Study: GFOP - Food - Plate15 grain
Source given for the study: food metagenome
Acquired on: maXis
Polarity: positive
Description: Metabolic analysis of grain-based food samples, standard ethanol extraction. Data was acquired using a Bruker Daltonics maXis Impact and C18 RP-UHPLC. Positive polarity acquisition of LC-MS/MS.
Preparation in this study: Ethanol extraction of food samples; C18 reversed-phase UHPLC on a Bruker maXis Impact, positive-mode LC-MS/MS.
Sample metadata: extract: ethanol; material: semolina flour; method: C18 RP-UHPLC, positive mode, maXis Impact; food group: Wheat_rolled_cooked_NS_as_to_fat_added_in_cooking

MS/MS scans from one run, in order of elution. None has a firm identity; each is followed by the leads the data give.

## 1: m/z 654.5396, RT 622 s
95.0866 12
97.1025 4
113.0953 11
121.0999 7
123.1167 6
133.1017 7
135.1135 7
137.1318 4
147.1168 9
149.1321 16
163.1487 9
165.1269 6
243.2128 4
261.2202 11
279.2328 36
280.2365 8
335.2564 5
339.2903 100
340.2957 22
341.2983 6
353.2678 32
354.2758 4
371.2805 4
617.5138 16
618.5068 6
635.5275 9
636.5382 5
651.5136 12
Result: Best ion formula, uncertain: C39H73O7+. The selected precursor is its M+1 isotope peak. (p = 0.57)

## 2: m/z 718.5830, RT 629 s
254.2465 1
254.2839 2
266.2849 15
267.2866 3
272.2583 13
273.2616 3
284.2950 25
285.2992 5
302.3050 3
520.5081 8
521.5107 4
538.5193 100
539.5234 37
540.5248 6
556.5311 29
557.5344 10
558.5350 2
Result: Likely the lipid HexCer 34:0;O3 (C40H79NO9, [M+H]+). (p = 0.77).
Peak assignments: 266.2849 C18H36N+; 272.2583 C16H34NO2+; 284.2950 C18H38NO+; 520.5081 C34H66NO2+ (C6H14O7 lost); 538.5193 C34H68NO3+ (C6H12O6 lost); 556.5311 C34H70NO4+ (C6H10O5 lost)

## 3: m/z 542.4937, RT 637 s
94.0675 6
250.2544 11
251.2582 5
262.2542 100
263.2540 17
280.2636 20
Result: The ion is C36H64NO2+. Another ion of the same compound would help confirm this.

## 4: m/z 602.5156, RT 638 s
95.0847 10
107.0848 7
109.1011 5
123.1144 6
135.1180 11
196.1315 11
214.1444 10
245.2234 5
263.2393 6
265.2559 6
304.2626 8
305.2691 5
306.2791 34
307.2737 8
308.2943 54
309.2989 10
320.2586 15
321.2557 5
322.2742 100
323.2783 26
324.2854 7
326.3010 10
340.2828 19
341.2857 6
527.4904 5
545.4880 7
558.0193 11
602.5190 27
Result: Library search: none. Tentative formulas, best first: C38H68NO4+ (score 0.65, explains 46%). Assuming C38H68NO4+: peaks explained: 322.2742 C20H36NO2+, 320.2586 C20H34NO2+, 308.2943 C20H38NO+, 306.2791 C20H36NO+, 305.2691 C17H37O4+, 304.2626 C20H34NO+, 214.1444 C11H20NO3+, 109.1011 C8H13+, 107.0848 C8H11+, 95.0847 C7H11+.

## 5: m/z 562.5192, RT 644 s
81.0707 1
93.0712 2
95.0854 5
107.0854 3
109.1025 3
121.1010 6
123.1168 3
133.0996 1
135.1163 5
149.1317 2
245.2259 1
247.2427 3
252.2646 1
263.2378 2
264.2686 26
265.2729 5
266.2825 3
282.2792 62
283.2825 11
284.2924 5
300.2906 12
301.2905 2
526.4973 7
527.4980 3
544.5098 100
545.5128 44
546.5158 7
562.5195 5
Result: A weak lead: Cer 36:3;O2, C36H67NO3, [M+H]+. (p = 0.55).
Peak assignments: 95.0854 C7H11+; 121.1010 C9H13+; 135.1163 C10H15+; 264.2686 C18H34N+; 282.2792 C18H36NO+; 300.2906 C18H38NO2+; 526.4973 C36H64NO+ (2 H2O lost); 544.5098 C36H66NO2+ (H2O lost); 562.5195 precursor

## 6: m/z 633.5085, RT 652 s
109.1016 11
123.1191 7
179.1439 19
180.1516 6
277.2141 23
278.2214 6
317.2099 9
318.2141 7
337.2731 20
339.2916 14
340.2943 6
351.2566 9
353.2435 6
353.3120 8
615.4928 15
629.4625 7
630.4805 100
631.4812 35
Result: Best ion formula, uncertain: C39H69O6+. Another ion of the same compound would help confirm this.

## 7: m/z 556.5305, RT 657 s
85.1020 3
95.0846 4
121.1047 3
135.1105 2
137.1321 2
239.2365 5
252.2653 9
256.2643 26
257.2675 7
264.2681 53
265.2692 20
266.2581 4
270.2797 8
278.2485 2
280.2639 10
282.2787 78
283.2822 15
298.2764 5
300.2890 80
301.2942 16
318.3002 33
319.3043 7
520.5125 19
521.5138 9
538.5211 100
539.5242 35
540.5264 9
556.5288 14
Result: Likely the lipid Cer 34:0;O3 (C34H69NO4, [M+H]+). (p = 0.80).
Peak assignments: 239.2365 C16H31O+; 256.2643 C16H34NO+; 264.2681 C18H34N+; 270.2797 C17H36NO+; 280.2639 C18H34NO+; 282.2787 C18H36NO+; 300.2890 C18H38NO2+; 318.3002 C18H40NO3+; 538.5211 C34H68NO3+ (H2O lost); 556.5288 precursor

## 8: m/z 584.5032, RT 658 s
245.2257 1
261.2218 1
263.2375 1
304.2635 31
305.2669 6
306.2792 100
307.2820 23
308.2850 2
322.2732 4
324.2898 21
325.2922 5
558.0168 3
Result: Likely formula C38H65NO3 ([M+H]+, ion C38H66NO3+). Class: Fatty Acyls. (p = 0.84).
Candidates for C38H65NO3 [M+H]+, with the chance of each: CCC=CCC=CCC=CCCCCCCCC(=O)NCCOC(=O)CCCCCCCC=CCC=CCCCCC (in silico), p=0.11; other, p=0.89
Peak assignments: 304.2635 C20H34NO+; 306.2792 C20H36NO+; 324.2898 C20H38NO2+
